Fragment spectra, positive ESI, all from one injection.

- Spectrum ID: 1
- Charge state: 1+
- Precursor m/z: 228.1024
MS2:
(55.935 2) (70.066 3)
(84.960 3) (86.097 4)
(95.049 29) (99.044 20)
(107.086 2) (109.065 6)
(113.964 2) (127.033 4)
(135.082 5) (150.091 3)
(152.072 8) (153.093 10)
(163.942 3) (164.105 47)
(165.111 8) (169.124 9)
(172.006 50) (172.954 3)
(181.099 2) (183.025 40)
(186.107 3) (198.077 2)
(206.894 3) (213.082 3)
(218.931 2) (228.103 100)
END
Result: Reads as metal adduct ion. Elutes at 1.8 min.

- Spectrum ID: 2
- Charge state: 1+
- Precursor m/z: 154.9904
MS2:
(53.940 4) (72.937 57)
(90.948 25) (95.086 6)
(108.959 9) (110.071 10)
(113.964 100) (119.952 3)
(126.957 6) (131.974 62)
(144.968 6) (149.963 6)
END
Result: Reads as inorganic or metal-containing ion. Elutes at 1.8 min.

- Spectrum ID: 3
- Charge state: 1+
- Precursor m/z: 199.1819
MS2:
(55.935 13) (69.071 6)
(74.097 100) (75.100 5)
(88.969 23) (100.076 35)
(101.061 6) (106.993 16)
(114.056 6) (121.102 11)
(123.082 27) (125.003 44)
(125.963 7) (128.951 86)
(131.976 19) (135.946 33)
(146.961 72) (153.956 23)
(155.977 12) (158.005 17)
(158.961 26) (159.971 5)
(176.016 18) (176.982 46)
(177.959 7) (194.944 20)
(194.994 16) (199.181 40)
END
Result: C11H23N2O+; most likely C11H22N2O as [M+H]+. No structure assigned. Much of the strong signal is not assigned to this ion. Elutes at 2.1 min.

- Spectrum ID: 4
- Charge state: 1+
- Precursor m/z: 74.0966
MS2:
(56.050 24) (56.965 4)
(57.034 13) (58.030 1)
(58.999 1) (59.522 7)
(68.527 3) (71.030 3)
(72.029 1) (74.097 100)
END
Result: Best ion formula, uncertain: C4H12N+. Elutes at 2.0 min.

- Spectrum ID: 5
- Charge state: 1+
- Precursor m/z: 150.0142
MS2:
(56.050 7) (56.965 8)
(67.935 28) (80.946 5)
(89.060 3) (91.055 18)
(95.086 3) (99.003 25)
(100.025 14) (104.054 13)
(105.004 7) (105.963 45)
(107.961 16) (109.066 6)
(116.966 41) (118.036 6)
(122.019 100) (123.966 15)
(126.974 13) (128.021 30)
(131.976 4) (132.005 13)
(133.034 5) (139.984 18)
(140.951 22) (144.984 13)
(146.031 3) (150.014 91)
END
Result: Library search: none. Formula: undetermined. Losses from the precursor: CO to 122.019. Elutes at 1.8 min.

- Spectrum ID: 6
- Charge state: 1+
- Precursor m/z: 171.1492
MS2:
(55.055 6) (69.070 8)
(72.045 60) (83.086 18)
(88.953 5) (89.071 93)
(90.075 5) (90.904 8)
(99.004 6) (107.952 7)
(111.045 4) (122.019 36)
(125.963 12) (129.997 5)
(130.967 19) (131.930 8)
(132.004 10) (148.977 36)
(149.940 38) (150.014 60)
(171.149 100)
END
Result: Composition C9H19N2O+; not identified further. A better scan would help confirm this. Elutes at 1.8 min.

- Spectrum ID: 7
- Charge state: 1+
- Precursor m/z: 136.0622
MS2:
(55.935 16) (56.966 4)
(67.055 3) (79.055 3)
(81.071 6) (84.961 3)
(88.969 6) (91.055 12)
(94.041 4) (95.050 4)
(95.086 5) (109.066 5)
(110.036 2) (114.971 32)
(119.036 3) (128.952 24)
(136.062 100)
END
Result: Best ion formula, uncertain: C5H6N5+. Elutes at 2.0 min.

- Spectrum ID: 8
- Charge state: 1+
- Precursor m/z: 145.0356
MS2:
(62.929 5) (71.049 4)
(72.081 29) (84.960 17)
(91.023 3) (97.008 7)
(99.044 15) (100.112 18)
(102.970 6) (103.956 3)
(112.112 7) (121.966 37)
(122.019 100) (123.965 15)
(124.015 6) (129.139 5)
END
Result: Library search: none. Formula: undetermined. Elutes at 1.9 min.

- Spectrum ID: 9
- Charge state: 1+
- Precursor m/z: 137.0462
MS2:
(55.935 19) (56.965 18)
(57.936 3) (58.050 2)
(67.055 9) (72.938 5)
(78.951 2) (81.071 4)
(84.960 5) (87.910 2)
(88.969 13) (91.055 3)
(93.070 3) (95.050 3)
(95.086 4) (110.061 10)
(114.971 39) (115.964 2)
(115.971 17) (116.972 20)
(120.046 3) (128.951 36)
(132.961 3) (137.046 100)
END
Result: Best ion formula, uncertain: C5H5N4O+. Much of the strong signal is not assigned to this ion. Elutes at 2.0 min.

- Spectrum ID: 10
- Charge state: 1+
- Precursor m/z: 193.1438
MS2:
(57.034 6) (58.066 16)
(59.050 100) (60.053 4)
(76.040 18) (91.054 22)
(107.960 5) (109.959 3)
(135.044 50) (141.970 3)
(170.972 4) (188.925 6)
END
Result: C9H21O4+; most likely C9H20O4 as [M+H]+. No structure assigned. Likely class: Organooxygen compounds. Elutes at 1.8 min.
Assigned peaks: 57.034 C3H5O+ loss of C6H16O3; 59.050 C3H7O+ loss of C6H14O3; 91.054 C7H7+ loss of C2H14O4
Possible structures for C9H20O4 [M+H]+ (probability): 2-[2-(2-hydroxypropoxy)propoxy]propan-1-ol, CC(O)COC(C)COC(C)CO, p=0.11; 2-[2-(3-hydroxypropoxy)propoxy]propan-1-ol, CC(CO)OCC(C)OCCCO, p=0.04; other, p=0.85

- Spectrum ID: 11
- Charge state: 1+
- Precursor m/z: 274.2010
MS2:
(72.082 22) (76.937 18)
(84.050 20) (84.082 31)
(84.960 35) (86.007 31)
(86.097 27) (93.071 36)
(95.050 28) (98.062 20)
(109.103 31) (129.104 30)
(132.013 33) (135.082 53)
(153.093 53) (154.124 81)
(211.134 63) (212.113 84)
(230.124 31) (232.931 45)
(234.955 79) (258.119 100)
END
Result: Best ion formula, uncertain: C14H28NO4+. The call may need more than this one scan. Much of the strong signal is not assigned to this ion. Elutes at 1.9 min.

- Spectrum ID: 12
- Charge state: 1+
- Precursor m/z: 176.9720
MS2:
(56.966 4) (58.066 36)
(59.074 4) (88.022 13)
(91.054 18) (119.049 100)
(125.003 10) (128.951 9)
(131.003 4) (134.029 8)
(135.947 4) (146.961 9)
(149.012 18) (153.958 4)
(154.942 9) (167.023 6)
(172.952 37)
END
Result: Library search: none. Formula: undetermined. Elutes at 1.8 min.

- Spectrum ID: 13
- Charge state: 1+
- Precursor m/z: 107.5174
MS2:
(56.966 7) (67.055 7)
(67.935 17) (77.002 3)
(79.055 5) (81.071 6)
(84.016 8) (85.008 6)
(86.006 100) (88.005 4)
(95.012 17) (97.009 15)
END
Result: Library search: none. Formula: undetermined. Elutes at 1.7 min.

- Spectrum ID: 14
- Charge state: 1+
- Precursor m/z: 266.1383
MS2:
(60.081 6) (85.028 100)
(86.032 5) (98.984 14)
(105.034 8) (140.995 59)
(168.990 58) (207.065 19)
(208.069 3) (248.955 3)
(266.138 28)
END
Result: Composition C14H20NO4+; not identified further. Elutes at 1.8 min.

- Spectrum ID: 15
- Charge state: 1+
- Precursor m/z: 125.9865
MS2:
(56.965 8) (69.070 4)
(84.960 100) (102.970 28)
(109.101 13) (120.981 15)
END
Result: Likely calcium adduct ion: CaC3H4NO2+. Elutes at 2.0 min.

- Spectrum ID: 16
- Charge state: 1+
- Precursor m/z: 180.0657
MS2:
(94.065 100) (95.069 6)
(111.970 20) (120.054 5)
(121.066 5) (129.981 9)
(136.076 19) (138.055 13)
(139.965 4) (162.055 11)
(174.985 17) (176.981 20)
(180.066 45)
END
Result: Likely 4-Acetamidobenzoic acid, CC(=O)Nc1ccc(C(=O)O)cc1 (C9H9NO3, [M+H]+). Likely class: Benzene and substituted derivatives. A better scan would help confirm this. Elutes at 2.0 min.
Assigned peaks: 94.065 C6H8N+ loss of C3H2O3; 136.076 C8H10NO+ loss of CO2; 138.055 C7H8NO2+ loss of C2H2O; 162.055 C9H8NO2+ loss of H2O; 180.066 C9H10NO3+ (precursor)
Possible structures for C9H9NO3 [M+H]+ (probability): 4-Acetamidobenzoic acid, CC(=O)Nc1ccc(C(=O)O)cc1, p=0.89; other, p=0.11

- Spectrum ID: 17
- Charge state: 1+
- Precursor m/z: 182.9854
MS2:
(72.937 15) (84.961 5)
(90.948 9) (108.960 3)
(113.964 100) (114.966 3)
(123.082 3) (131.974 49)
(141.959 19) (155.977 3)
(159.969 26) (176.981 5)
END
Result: Reads as inorganic or metal-containing ion. Elutes at 2.0 min.

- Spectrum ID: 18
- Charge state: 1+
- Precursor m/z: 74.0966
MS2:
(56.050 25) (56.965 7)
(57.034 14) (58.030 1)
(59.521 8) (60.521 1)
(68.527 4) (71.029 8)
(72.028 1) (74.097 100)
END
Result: Best ion formula, uncertain: C4H12N+. Elutes at 1.7 min.

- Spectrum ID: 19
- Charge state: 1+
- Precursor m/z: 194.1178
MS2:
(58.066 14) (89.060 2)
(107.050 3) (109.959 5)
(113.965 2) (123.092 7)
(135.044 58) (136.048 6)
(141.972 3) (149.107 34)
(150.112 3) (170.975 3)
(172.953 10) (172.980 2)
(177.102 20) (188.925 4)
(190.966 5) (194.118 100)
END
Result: Composition C11H16NO2+; not identified further. A better scan would help confirm this. Elutes at 2.1 min.

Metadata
Organism or sample type: Mus musculus
Instrument: Q-Exactive
Preparation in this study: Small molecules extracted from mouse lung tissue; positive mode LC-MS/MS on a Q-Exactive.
Sample: method: positive mode LC-MS/MS, Q-Exactive; latitude and longitude as deposited: 32.84 N, 117.26 W; treatment: intermittent hypoxia/hypercapnia (IHH); setting: In chamber; time: 6 weeks; medium: high-fat diet; genotype: LDLR knockout; material: lung tissue
Study: Mouse Lung Tissue Extract
Tags: Mouse, Lung
Accession: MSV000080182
